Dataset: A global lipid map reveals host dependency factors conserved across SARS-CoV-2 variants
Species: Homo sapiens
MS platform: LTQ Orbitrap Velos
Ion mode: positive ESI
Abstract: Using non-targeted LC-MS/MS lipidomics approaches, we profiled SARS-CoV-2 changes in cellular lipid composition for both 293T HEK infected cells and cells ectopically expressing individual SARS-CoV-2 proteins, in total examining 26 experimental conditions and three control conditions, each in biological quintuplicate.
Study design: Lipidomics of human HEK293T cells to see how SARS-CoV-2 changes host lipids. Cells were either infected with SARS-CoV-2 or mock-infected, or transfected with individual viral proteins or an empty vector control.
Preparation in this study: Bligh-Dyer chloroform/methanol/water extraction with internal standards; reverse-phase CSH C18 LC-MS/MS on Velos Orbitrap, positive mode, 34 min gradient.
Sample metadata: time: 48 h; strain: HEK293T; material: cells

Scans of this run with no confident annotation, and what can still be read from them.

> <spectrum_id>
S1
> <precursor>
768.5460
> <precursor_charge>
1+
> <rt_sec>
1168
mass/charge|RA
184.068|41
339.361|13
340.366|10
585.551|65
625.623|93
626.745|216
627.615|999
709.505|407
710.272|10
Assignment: Composition C43H77NO8P+; not identified further. What was isolated is the M+2 isotope of that ion.

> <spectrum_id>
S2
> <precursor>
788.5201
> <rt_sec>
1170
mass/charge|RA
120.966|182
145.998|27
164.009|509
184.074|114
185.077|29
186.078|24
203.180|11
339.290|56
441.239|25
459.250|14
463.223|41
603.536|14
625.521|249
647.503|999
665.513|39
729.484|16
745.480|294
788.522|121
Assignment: Best ion formula, uncertain: C43H76NNaO8P+.
Annotated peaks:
  164.009 = C2H8NNaO4P+
  339.290 = C21H39O3+
  463.223 = C23H37NaO6P+
  625.521 = C41H69O4+
  745.480 = C41H71NaO8P+ loss of C2H5N
  788.522 = precursor

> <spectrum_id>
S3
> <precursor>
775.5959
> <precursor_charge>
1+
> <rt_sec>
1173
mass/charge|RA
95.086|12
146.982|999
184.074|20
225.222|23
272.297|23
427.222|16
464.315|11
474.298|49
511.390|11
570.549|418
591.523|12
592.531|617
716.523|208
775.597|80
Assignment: Best ion formula, uncertain: C42H84N2O8P+. This scan alone may not settle the call.
Annotated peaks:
  474.298 = C24H45NO6P+
  570.549 = C38H70N2O+•
  592.531 = C37H70NO4+
  716.523 = C39H75NO8P+ loss of C3H9N
  775.597 = precursor

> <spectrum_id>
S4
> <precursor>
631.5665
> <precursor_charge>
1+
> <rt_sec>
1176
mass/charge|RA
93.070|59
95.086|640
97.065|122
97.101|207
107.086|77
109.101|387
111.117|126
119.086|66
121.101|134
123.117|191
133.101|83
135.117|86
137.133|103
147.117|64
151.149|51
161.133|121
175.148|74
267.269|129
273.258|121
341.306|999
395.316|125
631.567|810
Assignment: Likely formula C41H76O5 ([M+H-H2O]+, ion C41H75O4+). Class: Glycerolipids.
Annotated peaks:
  93.070 = C7H9+
  95.086 = C7H11+
  97.065 = C6H9O+
  97.101 = C7H13+
  107.086 = C8H11+
  109.101 = C8H13+
  111.117 = C8H15+
  119.086 = C9H11+
  121.101 = C9H13+
  123.117 = C9H15+
  133.101 = C10H13+
  135.117 = C10H15+
  137.133 = C10H17+
  147.117 = C11H15+
  151.149 = C11H19+
  161.133 = C12H17+
  175.148 = C13H19+
  267.269 = C18H35O+
  273.258 = C20H33+
  341.306 = C21H41O3+
  395.316 = C24H43O4+
  631.567 = precursor

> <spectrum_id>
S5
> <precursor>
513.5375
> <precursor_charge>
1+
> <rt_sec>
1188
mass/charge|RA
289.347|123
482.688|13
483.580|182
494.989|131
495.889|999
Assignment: Reads as inorganic or metal-containing ion.

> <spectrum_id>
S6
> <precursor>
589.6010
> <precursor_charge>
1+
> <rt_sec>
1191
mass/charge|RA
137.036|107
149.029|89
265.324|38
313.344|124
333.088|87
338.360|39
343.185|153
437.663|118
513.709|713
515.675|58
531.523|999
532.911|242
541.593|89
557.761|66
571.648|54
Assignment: Reads as inorganic or metal-containing ion.

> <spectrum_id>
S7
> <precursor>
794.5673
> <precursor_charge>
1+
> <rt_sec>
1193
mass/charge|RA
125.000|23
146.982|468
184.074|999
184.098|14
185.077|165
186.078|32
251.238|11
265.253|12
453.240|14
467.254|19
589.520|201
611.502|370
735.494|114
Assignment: Best ion formula, uncertain: C43H82NNaO8P+.
Annotated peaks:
  146.982 = C2H5NaO4P+
  589.520 = C38H69O4+
  735.494 = C40H73NaO8P+ loss of C3H9N

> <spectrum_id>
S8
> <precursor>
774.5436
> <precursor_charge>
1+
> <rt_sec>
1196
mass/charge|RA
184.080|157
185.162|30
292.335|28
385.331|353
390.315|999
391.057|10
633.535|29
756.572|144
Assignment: Best ion formula, uncertain: C45H77NO7P+.
Annotated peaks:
  385.331 = C23H45O4+
  390.315 = C28H40N+

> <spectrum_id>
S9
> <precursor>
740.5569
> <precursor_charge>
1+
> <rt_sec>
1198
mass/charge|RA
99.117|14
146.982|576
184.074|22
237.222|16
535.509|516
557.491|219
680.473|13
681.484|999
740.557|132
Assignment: Tentatively the lipid PC O-32:1 (C40H80NO7P, [M+Na]+).
Annotated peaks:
  146.982 = C2H5NaO4P+
  535.509 = C35H67O3+
  557.491 = C35H66NaO3+
  681.484 = C37H71NaO7P+ loss of C3H9N
  740.557 = precursor

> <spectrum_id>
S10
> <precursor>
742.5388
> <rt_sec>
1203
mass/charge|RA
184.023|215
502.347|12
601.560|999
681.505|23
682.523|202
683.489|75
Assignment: Best ion formula, uncertain: C41H77NO8P+. This scan alone may not settle the call.

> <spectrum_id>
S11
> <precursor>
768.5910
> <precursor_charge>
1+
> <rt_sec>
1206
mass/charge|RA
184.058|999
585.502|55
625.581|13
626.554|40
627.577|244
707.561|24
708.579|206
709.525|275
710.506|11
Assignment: Best ion formula, uncertain: C44H83NO7P+. This scan alone may not settle the call.

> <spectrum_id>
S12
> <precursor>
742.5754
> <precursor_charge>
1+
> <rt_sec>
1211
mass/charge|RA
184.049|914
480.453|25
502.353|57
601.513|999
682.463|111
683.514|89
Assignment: Best ion formula, uncertain: C42H81NO7P+. This scan alone may not settle the call.

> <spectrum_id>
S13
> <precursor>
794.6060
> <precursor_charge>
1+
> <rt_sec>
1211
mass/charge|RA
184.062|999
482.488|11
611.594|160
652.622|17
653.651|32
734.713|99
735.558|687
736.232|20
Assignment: Best ion formula, uncertain: C46H85NO7P+. This scan alone may not settle the call.

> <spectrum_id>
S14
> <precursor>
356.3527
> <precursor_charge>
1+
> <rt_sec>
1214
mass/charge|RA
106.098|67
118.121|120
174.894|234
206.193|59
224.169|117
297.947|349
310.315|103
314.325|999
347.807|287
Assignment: Composition C22H46NO2+; not identified further. Some main peaks are unassigned, so the spectrum may be mixed.

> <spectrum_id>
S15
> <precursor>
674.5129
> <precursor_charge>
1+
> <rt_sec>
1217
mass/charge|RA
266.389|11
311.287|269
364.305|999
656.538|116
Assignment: Best ion formula, uncertain: C37H73NO7P+. This scan alone may not settle the call.

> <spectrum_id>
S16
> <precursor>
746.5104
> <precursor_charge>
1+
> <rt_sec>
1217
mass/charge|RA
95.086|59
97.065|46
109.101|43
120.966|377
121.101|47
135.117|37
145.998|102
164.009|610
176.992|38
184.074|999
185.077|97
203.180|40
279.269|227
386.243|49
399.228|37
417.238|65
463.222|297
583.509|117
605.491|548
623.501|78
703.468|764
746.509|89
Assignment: Best ion formula, uncertain: C41H74NNaO7P+. Class: Glycerophospholipids.
Annotated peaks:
  95.086 = C7H11+
  97.065 = C6H9O+
  109.101 = C8H13+
  121.101 = C9H13+
  145.998 = C2H6NNaO3P+
  164.009 = C2H8NNaO4P+
  279.269 = C19H35O+
  386.243 = C18H38NNaO4P+
  417.238 = C19H39NaO6P+
  463.222 = C23H37NaO6P+
  605.491 = C39H66NaO3+
  703.468 = C39H69NaO7P+ loss of C2H5N
  746.509 = precursor

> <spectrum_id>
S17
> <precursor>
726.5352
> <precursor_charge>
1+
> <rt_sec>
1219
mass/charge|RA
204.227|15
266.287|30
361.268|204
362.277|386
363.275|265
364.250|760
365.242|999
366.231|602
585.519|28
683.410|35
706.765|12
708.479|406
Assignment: Composition C41H75NO7P+; not identified further. What was isolated is the M+2 isotope of that ion.

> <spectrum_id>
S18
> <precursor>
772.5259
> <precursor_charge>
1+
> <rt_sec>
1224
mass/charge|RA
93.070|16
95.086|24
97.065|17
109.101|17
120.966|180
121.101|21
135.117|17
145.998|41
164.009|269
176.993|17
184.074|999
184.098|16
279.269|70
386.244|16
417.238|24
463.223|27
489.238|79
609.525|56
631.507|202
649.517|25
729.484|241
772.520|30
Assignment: Best ion formula, uncertain: C43H76NNaO7P+.
Annotated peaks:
  145.998 = C2H6NNaO3P+
  164.009 = C2H8NNaO4P+
  279.269 = C19H35O+
  489.238 = C25H39NaO6P+
  609.525 = C41H69O3+
  631.507 = C41H68NaO3+
  729.484 = C41H71NaO7P+ loss of C2H5N
  772.520 = precursor

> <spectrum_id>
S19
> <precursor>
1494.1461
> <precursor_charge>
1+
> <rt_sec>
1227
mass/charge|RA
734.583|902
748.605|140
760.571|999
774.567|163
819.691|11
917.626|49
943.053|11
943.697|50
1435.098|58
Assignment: Best ion formula, uncertain: C80H164N2NaO16P2+. This ion alone may not settle the call. Some main peaks are unassigned, so the spectrum may be mixed.

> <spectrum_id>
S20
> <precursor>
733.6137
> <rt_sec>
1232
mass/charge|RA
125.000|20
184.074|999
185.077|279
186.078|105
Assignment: Best ion formula, uncertain: C41H84N2O6P+. What was isolated is the M+2 isotope of that ion.

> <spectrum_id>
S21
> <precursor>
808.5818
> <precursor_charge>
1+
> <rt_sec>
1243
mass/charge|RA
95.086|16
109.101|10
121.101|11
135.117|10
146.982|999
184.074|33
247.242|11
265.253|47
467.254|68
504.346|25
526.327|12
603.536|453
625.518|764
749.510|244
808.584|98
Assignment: Composition C44H84NNaO8P+; not identified further.
Annotated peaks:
  146.982 = C2H5NaO4P+
  265.253 = C18H33O+
  467.254 = C23H41NaO6P+
  603.536 = C39H71O4+
  749.510 = C41H75NaO8P+ loss of C3H9N
  808.584 = precursor

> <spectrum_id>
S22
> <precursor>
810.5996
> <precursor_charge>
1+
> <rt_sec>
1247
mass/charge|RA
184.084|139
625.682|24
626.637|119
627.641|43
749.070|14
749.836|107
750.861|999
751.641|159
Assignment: Composition C46H85NO8P+; not identified further. This scan alone may not settle the call. Some main peaks are unassigned, so the spectrum may be mixed.
